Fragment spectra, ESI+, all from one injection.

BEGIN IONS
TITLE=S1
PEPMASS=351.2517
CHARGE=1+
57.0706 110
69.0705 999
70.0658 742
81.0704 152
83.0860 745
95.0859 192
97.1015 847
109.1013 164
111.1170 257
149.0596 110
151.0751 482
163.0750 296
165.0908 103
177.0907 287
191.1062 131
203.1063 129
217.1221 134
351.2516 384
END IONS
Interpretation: Fragments with one fitting formula: 151.0751 C9H11O2+, 111.1170 C8H15+, 97.1015 C7H13+. Formula: undetermined. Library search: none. RT 54.7 min.

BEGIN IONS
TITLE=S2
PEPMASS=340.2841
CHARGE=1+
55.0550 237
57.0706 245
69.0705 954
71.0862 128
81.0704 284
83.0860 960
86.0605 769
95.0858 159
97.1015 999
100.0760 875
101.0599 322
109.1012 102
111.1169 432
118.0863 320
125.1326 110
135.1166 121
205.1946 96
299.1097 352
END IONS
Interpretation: Fragments with one fitting formula: 111.1169 C8H15+, 100.0760 C5H10NO+, 97.1015 C7H13+. Formula: undetermined. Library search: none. RT 54.8 min.

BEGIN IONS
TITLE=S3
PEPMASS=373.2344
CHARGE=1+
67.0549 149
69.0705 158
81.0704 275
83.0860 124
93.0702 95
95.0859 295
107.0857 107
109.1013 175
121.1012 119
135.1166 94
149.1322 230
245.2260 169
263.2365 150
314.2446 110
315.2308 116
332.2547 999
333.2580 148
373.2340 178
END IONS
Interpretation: Fragments with one fitting formula: 149.1322 C11H17+, 109.1013 C8H13+, 95.0859 C7H11+. Formula: undetermined. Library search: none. RT 54.8 min.

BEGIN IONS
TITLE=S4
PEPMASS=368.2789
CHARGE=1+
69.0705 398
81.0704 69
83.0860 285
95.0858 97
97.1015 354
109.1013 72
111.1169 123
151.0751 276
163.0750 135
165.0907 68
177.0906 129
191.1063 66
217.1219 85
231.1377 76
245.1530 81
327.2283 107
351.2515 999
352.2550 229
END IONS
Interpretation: Fragments with one fitting formula: 111.1169 C8H15+, 97.1015 C7H13+, 95.0858 C7H11+. Formula: undetermined. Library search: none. RT 54.8 min.

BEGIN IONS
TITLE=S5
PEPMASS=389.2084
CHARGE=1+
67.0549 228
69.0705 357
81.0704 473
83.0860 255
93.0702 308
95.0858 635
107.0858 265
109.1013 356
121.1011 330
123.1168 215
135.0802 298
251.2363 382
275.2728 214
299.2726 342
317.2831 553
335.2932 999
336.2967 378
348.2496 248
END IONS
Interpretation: Fragments with one fitting formula: 121.1011 C9H13+, 109.1013 C8H13+, 95.0858 C7H11+. Formula: undetermined. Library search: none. RT 54.8 min.

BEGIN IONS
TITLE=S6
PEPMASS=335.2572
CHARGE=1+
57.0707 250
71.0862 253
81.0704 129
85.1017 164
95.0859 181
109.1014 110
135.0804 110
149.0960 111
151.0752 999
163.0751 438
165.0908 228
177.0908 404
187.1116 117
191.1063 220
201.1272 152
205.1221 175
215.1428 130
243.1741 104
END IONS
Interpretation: Fragments with one fitting formula: 165.0908 C10H13O2+, 151.0752 C9H11O2+, 149.0960 C10H13O+. Formula: undetermined. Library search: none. RT 54.8 min.

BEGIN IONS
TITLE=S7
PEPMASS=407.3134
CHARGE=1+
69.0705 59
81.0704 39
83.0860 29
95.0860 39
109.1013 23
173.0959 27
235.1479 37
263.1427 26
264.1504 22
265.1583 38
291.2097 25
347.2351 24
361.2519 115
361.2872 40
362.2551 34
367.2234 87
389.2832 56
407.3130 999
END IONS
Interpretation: Fragments with one fitting formula: 109.1013 C8H13+. Formula: undetermined. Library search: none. RT 54.9 min.

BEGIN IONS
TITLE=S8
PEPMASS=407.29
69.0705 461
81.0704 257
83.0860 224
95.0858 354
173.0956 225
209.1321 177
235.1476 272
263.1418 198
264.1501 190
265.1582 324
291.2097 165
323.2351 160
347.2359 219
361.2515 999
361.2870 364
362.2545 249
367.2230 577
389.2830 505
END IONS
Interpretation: Fragments with one fitting formula: 95.0858 C7H11+. Formula: undetermined. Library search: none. RT 54.9 min.

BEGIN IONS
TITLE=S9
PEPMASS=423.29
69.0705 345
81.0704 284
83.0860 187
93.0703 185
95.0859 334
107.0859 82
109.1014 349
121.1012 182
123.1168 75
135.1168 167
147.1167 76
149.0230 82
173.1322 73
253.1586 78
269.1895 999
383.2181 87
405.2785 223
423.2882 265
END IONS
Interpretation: Fragments with one fitting formula: 121.1012 C9H13+, 109.1014 C8H13+, 95.0859 C7H11+. Formula: undetermined. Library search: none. RT 54.9 min.

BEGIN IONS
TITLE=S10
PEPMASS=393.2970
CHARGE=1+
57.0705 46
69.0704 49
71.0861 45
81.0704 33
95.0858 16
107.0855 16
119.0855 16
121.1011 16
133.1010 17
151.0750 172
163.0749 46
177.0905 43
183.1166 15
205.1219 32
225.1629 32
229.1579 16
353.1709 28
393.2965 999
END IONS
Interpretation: Fragments with one fitting formula: 133.1010 C10H13+, 121.1011 C9H13+, 95.0858 C7H11+. Formula: undetermined. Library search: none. RT 55.0 min.

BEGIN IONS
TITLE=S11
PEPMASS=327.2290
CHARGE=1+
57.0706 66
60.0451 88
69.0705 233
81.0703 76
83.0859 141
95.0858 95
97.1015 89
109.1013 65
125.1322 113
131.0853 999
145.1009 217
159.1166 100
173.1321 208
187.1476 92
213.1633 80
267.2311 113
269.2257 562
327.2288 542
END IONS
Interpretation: Fragments with one fitting formula: 173.1321 C13H17+, 145.1009 C11H13+, 131.0853 C10H11+. Formula: undetermined. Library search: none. RT 55.0 min.

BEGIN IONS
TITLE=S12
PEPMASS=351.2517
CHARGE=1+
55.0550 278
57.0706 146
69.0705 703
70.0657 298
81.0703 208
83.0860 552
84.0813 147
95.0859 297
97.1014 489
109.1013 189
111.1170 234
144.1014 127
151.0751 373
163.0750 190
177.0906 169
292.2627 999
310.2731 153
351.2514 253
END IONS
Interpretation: Fragments with one fitting formula: 151.0751 C9H11O2+, 97.1014 C7H13+, 95.0859 C7H11+. Formula: undetermined. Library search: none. RT 55.1 min.

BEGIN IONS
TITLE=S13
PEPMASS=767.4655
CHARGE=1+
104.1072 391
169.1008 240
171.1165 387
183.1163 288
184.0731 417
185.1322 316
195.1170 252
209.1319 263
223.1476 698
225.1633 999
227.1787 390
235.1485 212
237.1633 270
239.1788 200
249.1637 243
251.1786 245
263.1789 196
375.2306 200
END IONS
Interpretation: Fragments with one fitting formula: 171.1165 C13H15+, 169.1008 C13H13+, 104.1072 C5H14NO+. Formula: undetermined. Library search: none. RT 55.1 min.

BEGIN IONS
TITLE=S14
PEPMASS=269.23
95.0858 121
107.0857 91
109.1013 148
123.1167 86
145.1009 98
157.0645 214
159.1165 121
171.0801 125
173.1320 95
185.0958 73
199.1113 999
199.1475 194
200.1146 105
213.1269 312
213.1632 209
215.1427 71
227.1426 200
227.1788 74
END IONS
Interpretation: Fragments with one fitting formula: 123.1167 C9H15+, 109.1013 C8H13+, 95.0858 C7H11+. Formula: undetermined. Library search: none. RT 55.2 min.

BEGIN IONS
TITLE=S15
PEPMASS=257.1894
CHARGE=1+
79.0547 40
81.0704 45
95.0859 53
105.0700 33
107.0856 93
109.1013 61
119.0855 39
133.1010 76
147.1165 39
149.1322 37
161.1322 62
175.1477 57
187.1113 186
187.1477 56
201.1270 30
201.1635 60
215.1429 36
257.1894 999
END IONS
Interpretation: Fragments with one fitting formula: 161.1322 C12H17+, 133.1010 C10H13+, 107.0856 C8H11+. Formula: undetermined. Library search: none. RT 55.2 min.

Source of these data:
Source: Aspergillus wentii
MS platform: Q Exactive
Data set: FAC-MS A terreus
Tags: FAC-MS
